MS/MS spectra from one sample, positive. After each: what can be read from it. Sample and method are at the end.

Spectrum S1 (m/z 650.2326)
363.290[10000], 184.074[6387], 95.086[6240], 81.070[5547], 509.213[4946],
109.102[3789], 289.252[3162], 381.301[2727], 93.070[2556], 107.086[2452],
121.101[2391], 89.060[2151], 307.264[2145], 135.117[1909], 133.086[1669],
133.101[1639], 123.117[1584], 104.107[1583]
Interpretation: Precursor loses C2H8NO4P to 509.213. Low-mass fragments fit 135.117 C10H15+, 123.117 C9H15+, 121.101 C9H13+, 109.102 C8H13+, 107.086 C8H11+, 104.107 C5H14NO+, 95.086 C7H11+, 93.070 C7H9+, 89.060 C4H9O2+, 81.070 C6H9+. Possible markers: 104.107 (choline), 89.060 (polyethylene glycol unit). Elutes at 592 s.

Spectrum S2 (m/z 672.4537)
227.201[10000] <C14H27O2+>, 184.074[2070] <C9H12O4+•>, 103.039[1175] <C4H7O3+>, 285.207[1153] <C16H29O4+>, 89.060[981] <C4H9O2+>,
133.086[675], 241.217[473] <C15H29O2+>, 104.107[437], 87.044[349], 672.453[284] <C32H66NO13+ (precursor)>,
95.086[248], 109.101[219], 86.097[209]
Interpretation: Likely CCCCCCCCCCCC(=O)OCCOCCOCCOCCOCCOCCOCCOCCOCCOCC(=O)O or a close isomer (C32H62O13, [M+NH4]+). Class: Carboxylic acids and derivatives. Elutes at 634 s.
Possible structures for C32H62O13 [M+NH4]+ (probability): 0.72 CCCCCCCCCCCC(=O)OCCOCCOCCOCCOCCOCCOCCOCCOCCOCC(=O)O; 0.28 other

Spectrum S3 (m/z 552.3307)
184.074[10000] <C5H15NO4P+>, 229.144[1959] <C12H21O4+>, 86.097[1343] <C5H12N+>, 552.328[718] <C26H51NO9P+ (precursor)>, 125.000[576] <C2H6O4P+>,
183.138[365], 125.096[235]
Interpretation: Tentatively the lipid PC 18:1;O (C26H50NO9P, [M+H]+). Elutes at 597 s.

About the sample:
Source given for the study: environmental samples
Acquired on: Q Exactive
Run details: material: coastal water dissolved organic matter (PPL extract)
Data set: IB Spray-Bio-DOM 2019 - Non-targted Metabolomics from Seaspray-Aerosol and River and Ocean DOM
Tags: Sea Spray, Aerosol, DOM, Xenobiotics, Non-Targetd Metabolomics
